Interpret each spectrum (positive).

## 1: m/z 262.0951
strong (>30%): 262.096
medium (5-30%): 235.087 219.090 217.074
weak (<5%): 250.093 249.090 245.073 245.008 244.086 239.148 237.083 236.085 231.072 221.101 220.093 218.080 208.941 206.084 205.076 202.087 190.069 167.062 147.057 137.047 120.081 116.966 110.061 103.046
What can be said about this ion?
Best ion formula, uncertain: C16H12N3O+. This scan alone may not settle the call. Retention time: 2.9 min.

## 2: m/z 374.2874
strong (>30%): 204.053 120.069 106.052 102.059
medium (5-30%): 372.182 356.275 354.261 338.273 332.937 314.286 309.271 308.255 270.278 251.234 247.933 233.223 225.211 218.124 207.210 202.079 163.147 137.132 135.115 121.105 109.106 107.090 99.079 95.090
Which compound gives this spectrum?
Composition C20H40NO5+; not identified further. This scan alone may not settle the call. Much of the strong signal is not assigned to this ion. Retention time: 5.3 min.

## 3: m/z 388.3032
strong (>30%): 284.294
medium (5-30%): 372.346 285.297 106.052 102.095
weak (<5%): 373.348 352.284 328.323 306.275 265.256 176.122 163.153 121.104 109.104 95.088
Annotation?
Formula candidates: C21H42NO5+ 0.22. Retention time: 5.5 min.

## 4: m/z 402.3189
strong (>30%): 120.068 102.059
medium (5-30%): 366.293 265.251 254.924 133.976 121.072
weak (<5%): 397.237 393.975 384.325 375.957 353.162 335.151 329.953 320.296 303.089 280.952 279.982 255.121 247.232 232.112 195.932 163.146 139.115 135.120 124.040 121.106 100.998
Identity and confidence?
Composition C22H44NO5+; not identified further. This scan alone may not settle the call. Much of the strong signal is not assigned to this ion. Retention time: 5.7 min.

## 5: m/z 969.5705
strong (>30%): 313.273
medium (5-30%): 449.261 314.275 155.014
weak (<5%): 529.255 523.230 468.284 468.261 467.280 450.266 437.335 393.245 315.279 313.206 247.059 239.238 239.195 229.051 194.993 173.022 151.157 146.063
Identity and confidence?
Tentatively the lipid LPG 16:0 (C22H45O9P, [2M+H]+). Another ion of the same compound would help confirm this. Retention time: 6.1 min.
Annotated peaks: 313.273: C19H37O3+

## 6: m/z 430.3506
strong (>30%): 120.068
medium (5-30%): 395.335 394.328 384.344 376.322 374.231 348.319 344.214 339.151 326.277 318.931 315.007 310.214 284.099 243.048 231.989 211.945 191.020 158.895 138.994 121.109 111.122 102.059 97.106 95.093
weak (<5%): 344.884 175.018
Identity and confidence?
Composition C24H48NO5+; not identified further. Much of the strong signal is not assigned to this ion. Retention time: 6.2 min.

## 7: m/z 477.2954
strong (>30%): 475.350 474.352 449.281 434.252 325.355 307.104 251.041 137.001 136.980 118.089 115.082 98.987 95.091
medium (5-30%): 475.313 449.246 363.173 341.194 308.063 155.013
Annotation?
Best ion formula, uncertain: C24H46O7P+. Another ion of the same compound would help confirm this. Much of the strong signal is not assigned to this ion. Retention time: 6.7 min.

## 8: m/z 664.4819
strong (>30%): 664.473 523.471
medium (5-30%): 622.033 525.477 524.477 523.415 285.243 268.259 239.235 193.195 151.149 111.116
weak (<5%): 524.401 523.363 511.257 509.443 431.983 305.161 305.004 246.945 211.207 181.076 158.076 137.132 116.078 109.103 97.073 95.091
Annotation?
By mass alone: 151.149 C11H19+, 111.116 C8H15+. Retention time: 6.9 min.

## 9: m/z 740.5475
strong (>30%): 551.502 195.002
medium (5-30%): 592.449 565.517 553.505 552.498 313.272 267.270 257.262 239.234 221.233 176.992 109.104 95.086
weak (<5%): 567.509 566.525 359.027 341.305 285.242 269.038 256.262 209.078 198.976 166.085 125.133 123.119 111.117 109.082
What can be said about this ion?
Composition C38H79NO10P+; not identified further. Class: Glycerophospholipids. This scan alone may not settle the call. Retention time: 8.5 min.
Annotated peaks: 95.086: C7H11+; 256.262: C16H34NO+; 267.270: C18H35O+; 313.272: C19H37O3+; 551.502: C35H67O4+ loss of C3H12NO6P; 552.498: C34H66NO4+ loss of C4H13O6P

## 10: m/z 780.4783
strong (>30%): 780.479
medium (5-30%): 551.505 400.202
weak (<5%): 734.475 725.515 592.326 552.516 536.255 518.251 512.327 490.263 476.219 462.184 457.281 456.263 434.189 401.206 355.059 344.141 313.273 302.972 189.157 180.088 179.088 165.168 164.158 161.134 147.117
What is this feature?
Mass differences fit CH2O2 to 734.475. By mass alone: 147.117 C11H15+. Retention time: 9.5 min.

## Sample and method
Source: Bacillus subtilis
Instrument: maXis
Run details: genotype: morphotype S; strain: EA-CB0015
Study: Morphotypes of Bacillus subtilis EA-CB0015
